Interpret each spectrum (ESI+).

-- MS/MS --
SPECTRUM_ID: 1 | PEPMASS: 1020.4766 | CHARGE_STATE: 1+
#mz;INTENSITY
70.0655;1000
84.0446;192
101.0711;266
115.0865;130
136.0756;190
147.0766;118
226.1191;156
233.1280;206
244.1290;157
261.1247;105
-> Tentative composition C48H66N11O14+. Elutes at 151 s.
Fragment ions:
70.0655 C4H8N+
84.0446 C4H6NO+
101.0711 C4H9N2O+
115.0865 C5H11N2O+
136.0756 C8H10NO+
147.0766 C5H11N2O3+
226.1191 C10H16N3O3+
233.1280 C13H17N2O2+
244.1290 C10H18N3O4+

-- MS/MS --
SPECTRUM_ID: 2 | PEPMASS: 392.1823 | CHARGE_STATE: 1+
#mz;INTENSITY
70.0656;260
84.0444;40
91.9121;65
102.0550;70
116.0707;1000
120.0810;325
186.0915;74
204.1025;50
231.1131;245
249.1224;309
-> [M+H]+ of C19H25N3O6; probably Glu-Phe-Pro, NC(CCC(=O)O)C(=O)NC(Cc1ccccc1)C(=O)N1CCCC1C(=O)O or a near isomer. Elutes at 156 s.
Chance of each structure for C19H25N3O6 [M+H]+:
Glu-Phe-Pro, NC(CCC(=O)O)C(=O)NC(Cc1ccccc1)C(=O)N1CCCC1C(=O)O, p=0.75
other, p=0.25
Fragment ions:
70.0656 C4H8N+
84.0444 C4H6NO+
102.0550 C4H8NO2+
116.0707 C5H10NO2+
120.0810 C8H10N+
186.0915 C12H12NO+
204.1025 C12H14NO2+
231.1131 C13H15N2O2+
249.1224 C13H17N2O3+

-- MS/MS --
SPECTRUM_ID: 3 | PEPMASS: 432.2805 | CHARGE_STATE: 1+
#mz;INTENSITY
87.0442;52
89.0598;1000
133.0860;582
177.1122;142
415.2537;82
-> Likely Nonaethylene glycol, OCCOCCOCCOCCOCCOCCOCCOCCOCCO (C18H38O10, [M+NH4]+). Elutes at 158 s.
Chance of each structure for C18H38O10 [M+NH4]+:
Nonaethylene glycol, OCCOCCOCCOCCOCCOCCOCCOCCOCCO, p=0.88
other, p=0.12
Fragment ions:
87.0442 C4H7O2+
89.0598 C4H9O2+ (*CCOCCO)
133.0860 C6H13O3+ (*CCOCCOCCO)
177.1122 C8H17O4+ (*CCOCCOCCOCCO)
415.2537 C18H39O10+ loss of NH3

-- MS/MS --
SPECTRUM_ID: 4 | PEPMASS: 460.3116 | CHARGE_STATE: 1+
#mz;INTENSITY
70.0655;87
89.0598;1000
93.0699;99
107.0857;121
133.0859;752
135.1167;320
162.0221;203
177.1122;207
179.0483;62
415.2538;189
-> Ion C20H46NO10+, likely [M+NH4]+ of C20H42O10; structure open. Elutes at 158 s.
Chance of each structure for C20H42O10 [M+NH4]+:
PEG-10EO, CCOCCOCCOCCOCCOCCOCCOCCOCCOCCO, p=0.30
OCCOCCOCCOCCOCCCCOCCOCCOCCOCCO, p=0.28
other, p=0.42
Fragment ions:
89.0598 C4H9O2+
93.0699 C7H9+
107.0857 C8H11+
133.0859 C6H13O3+
135.1167 C10H15+
177.1122 C8H17O4+
415.2538 C18H39O10+ loss of C2H7N

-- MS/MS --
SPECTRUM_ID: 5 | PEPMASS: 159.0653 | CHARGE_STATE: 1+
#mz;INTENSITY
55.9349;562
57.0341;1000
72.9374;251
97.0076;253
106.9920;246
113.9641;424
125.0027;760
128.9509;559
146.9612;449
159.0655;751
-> Tentative composition C7H11O4+. This scan alone may not settle the call. Elutes at 159 s.

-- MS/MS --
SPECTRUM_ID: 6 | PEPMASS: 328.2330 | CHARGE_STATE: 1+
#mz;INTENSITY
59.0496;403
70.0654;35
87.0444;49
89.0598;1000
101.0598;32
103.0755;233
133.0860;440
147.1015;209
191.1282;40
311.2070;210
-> [M+NH4]+ of C14H30O7; best candidate, uncertain: COCCOCCOCCOCCOCCOCCOC. Elutes at 160 s.
Chance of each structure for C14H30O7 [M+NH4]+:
COCCOCCOCCOCCOCCOCCOC, p=0.60
other, p=0.40
Fragment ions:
59.0496 C3H7O+
87.0444 C4H7O2+
89.0598 C4H9O2+
103.0755 C5H11O2+
133.0860 C6H13O3+
147.1015 C7H15O3+
311.2070 C14H31O7+ loss of NH3

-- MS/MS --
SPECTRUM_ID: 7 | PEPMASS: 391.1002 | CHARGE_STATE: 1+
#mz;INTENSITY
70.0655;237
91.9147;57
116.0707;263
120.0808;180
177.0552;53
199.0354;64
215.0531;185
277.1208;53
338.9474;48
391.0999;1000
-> Small ions: 120.0808 C8H10N+, 116.0707 C5H10NO2+, 70.0655 C4H8N+. Commonly read as 120.0808 (phenylalanine immonium), 70.0655 (proline immonium), though other structures fit. Elutes at 160 s.

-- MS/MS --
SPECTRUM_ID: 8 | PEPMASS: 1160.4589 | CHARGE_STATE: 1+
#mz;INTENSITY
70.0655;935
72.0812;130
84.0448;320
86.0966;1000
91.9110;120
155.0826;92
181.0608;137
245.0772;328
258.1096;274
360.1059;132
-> Small ions: 86.0966 C5H12N+, 84.0448 C4H6NO+, 72.0812 C4H10N+, 70.0655 C4H8N+. Commonly read as 86.0966 (leucine or isoleucine immonium), 84.0448 (glutamate or glutamine fragment), 70.0655 (proline immonium), though other structures fit. Elutes at 160 s.

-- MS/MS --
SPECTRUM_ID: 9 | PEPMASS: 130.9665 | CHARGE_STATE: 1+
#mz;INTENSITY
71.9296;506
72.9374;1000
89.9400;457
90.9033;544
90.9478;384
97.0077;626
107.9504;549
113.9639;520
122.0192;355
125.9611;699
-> Probably not a sample metabolite as such: iron adduct ion, FeC2H5NO2+. Elutes at 163 s.

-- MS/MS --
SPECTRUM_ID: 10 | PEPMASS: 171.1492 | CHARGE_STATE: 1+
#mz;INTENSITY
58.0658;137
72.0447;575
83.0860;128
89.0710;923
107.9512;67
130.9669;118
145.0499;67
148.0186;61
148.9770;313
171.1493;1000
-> Ion C9H19N2O+, likely [M+H]+ of C9H18N2O; structure open. Elutes at 163 s.
Chance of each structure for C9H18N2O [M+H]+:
3-Cyclohexyl-1,1-dimethylurea, CN(C)C(=O)NC1CCCCC1, p=0.49
other, p=0.51
Fragment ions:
58.0658 C3H8N+
72.0447 C3H6NO+ loss of C6H13N
83.0860 C6H11+ loss of C3H8N2O
89.0710 C3H9N2O+ loss of C6H10
171.1493 precursor

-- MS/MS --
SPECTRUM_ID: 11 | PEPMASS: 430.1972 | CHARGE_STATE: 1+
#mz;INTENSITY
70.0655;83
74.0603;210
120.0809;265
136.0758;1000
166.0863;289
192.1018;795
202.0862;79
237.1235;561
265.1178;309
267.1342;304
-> [M+H]+ of C22H27N3O6; probably Tyr-Thr-Phe, CC(O)C(NC(=O)C(N)Cc1ccc(O)cc1)C(=O)NC(Cc1ccccc1)C(=O)O or a near isomer. Elutes at 164 s.
Chance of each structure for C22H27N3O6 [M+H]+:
Tyr-Thr-Phe, CC(O)C(NC(=O)C(N)Cc1ccc(O)cc1)C(=O)NC(Cc1ccccc1)C(=O)O, p=0.76
other, p=0.24
Fragment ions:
70.0655 C4H8N+
74.0603 C3H8NO+
120.0809 C8H10N+
136.0758 C8H10NO+
166.0863 C9H12NO2+
192.1018 C11H14NO2+
202.0862 C12H12NO2+
237.1235 C12H17N2O3+
265.1178 C13H17N2O4+
267.1342 C13H19N2O4+

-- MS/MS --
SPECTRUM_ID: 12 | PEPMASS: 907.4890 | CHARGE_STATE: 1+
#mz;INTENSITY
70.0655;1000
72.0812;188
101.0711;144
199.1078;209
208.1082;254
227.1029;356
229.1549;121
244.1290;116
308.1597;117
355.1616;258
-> Tentative composition C41H67N10O13+. Elutes at 164 s.
Fragment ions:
70.0655 C4H8N+
72.0812 C4H10N+
101.0711 C4H9N2O+
199.1078 C9H15N2O3+
208.1082 C10H14N3O2+
227.1029 C10H15N2O4+
229.1549 C11H21N2O3+
244.1290 C10H18N3O4+
308.1597 C15H22N3O4+

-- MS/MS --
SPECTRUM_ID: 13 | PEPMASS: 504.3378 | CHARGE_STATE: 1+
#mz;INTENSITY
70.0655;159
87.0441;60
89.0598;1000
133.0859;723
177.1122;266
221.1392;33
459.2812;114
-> [M+NH4]+ of C22H46O11; best candidate, uncertain: CCOCCOCCOCCOCCOCCOCCOCCOCCOCCOCCO. Elutes at 166 s.
Chance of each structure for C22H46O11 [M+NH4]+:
CCOCCOCCOCCOCCOCCOCCOCCOCCOCCOCCO, p=0.63
OCCOCCOCCOCCOCCCCOCCOCCOCCOCCOCCO, p=0.03
other, p=0.34
Fragment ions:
87.0441 C4H7O2+
89.0598 C4H9O2+
133.0859 C6H13O3+
177.1122 C8H17O4+
459.2812 C20H43O11+ loss of C2H7N

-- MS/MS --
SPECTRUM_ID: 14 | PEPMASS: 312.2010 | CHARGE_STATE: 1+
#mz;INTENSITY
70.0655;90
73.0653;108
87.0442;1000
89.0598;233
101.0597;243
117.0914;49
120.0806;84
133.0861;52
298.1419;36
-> Tentative composition C13H30NO7+. Elutes at 168 s.
Chance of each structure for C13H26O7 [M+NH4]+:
COCCOCCOCCOCCOCCC(=O)OC, p=0.07
COCCOCCOCCOCCOCCOC(C)=O, p=0.07
other, p=0.86
Fragment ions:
73.0653 C4H9O+
87.0442 C4H7O2+
89.0598 C4H9O2+
101.0597 C5H9O2+
117.0914 C6H13O2+
133.0861 C6H13O3+

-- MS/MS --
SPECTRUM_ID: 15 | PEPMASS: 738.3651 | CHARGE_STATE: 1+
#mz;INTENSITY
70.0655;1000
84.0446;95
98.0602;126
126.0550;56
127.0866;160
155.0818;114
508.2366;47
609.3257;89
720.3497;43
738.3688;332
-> Ion C31H53N7NaO12+, likely [M+Na]+ of C31H53N7O12; structure open. Another ion of the same compound would help confirm this. Elutes at 169 s.
Fragment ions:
70.0655 C4H8N+
84.0446 C4H6NO+
98.0602 C5H8NO+
126.0550 C6H8NO2+
127.0866 C6H11N2O+
155.0818 C7H11N2O2+
738.3688 precursor

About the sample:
Species: Homo sapiens
Acquired on: Q Exactive
Extract: 80% methanol
Time: waking
Material: saliva
Title: SEED - Saliva Dataset
MassIVE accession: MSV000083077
